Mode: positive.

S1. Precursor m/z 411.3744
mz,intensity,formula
187.122,387,C12H15N2+
188.126,63,
201.139,82,C13H17N2+
396.351,54,C27H44N2+•
411.376,999,precursor
Annotation: Ion formula probably C28H47N2+. A better scan would help confirm this. Estimated probability 0.76. Eluted at 12.1 min.
Possible structures for C28H47N2 [M]+ (probability): 1-hexadecyl-3-phenyl-2-propan-2-ylimidazol-1-ium, CCCCCCCCCCCCCCCC[n+]1ccn(-c2ccccc2)c1C(C)C, p=8%; 1-hexadecyl-3-phenyl-2-propylimidazol-1-ium, CCCCCCCCCCCCCCCC[n+]1ccn(-c2ccccc2)c1CCC, p=4%; not listed, p=88%

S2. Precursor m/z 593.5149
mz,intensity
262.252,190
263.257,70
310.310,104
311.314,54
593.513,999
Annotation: Ion formula probably C35H70NaO5+. Another ion of the same compound would help confirm this. Eluted at 12.3 min.

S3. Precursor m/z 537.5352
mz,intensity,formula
95.085,42,C7H11+
281.294,165,C18H37N2+
282.280,999,C18H36NO+
283.282,184,
299.306,247,C18H39N2O+
Annotation: Tentatively N-[2-(hexadecanoylamino)ethyl]hexadecanamide, CCCCCCCCCCCCCCCC(=O)NCCNC(=O)CCCCCCCCCCCCCCC or a related isomer (C34H68N2O2, [M+H]+). Class: Fatty Acyls. Estimated probability 0.68. Eluted at 12.3 min.
Possible structures for C34H68N2O2 [M+H]+ (probability): N-[2-(hexadecanoylamino)ethyl]hexadecanamide, CCCCCCCCCCCCCCCC(=O)NCCNC(=O)CCCCCCCCCCCCCCC, p=68%; not listed, p=32%

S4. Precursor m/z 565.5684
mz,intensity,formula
281.294,173,C18H37N2+
282.279,999,C18H36NO+
283.283,303,
299.309,115,
300.310,64,
309.327,127,C20H41N2+
310.311,992,C20H40NO+
311.314,257,
327.336,217,C20H43N2O+
328.337,35,
565.571,79,precursor
Annotation: Likely N-[2-(hexadecanoylamino)ethyl]octadecanamide, CCCCCCCCCCCCCCCCCC(=O)NCCNC(=O)CCCCCCCCCCCCCCC or a close isomer (C36H72N2O2, [M+H]+). Class: Fatty Acyls. Estimated probability 0.73. Eluted at 12.8 min.
Possible structures for C36H72N2O2 [M+H]+ (probability): N-[2-(hexadecanoylamino)ethyl]octadecanamide, CCCCCCCCCCCCCCCCCC(=O)NCCNC(=O)CCCCCCCCCCCCCCC, p=73%; not listed, p=27%

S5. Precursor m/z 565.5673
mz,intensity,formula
281.297,164,
282.279,971,C18H36NO+
283.284,186,
299.306,217,C18H39N2O+
300.309,54,
309.326,160,C20H41N2+
310.311,999,C20H40NO+
311.315,238,
327.337,178,C20H43N2O+
328.341,43,
565.569,76,precursor
Annotation: Likely N-[2-(hexadecanoylamino)ethyl]octadecanamide, CCCCCCCCCCCCCCCCCC(=O)NCCNC(=O)CCCCCCCCCCCCCCC or a close isomer (C36H72N2O2, [M+H]+). Class: Fatty Acyls. Estimated probability 0.73. Eluted at 12.8 min.
Possible structures for C36H72N2O2 [M+H]+ (probability): N-[2-(hexadecanoylamino)ethyl]octadecanamide, CCCCCCCCCCCCCCCCCC(=O)NCCNC(=O)CCCCCCCCCCCCCCC, p=73%; not listed, p=27%

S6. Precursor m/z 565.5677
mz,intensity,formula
281.296,145,C18H37N2+
282.279,999,C18H36NO+
283.283,232,
299.306,241,C18H39N2O+
300.309,46,
309.327,170,C20H41N2+
310.311,996,C20H40NO+
311.314,229,
312.318,30,
327.336,223,C20H43N2O+
328.340,57,
565.568,92,precursor
Annotation: Likely N-[2-(hexadecanoylamino)ethyl]octadecanamide, CCCCCCCCCCCCCCCCCC(=O)NCCNC(=O)CCCCCCCCCCCCCCC or a close isomer (C36H72N2O2, [M+H]+). Class: Fatty Acyls. Estimated probability 0.73. Eluted at 12.8 min.
Possible structures for C36H72N2O2 [M+H]+ (probability): N-[2-(hexadecanoylamino)ethyl]octadecanamide, CCCCCCCCCCCCCCCCCC(=O)NCCNC(=O)CCCCCCCCCCCCCCC, p=73%; not listed, p=27%

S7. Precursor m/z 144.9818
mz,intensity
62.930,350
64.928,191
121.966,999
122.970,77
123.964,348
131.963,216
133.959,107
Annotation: Likely inorganic or metal-containing ion. Estimated probability 0.80. Eluted at 13.2 min.

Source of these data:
Species: Homo sapiens
Acquired on: maXis
Preparation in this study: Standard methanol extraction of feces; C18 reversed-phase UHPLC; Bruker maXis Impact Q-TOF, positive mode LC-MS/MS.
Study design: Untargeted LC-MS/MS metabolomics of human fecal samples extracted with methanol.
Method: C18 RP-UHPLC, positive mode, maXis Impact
Extract: methanol
Material: feces
Project: DDW fecal samples
